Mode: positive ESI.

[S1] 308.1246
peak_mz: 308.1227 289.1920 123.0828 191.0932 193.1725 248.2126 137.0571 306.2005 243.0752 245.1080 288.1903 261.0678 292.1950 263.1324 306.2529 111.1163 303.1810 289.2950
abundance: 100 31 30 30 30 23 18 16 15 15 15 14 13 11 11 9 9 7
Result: The ion is C17H19NNaO3+. This ion alone may not settle the call. Eluted at 303 s.

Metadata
Species: Homo sapiens
Instrument: maXis
Preparation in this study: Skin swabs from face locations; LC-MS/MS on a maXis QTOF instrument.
Time: day 14, 88 hours after use
Material: facial skin swab
Treatment: Colgate facial cleanser
Dataset: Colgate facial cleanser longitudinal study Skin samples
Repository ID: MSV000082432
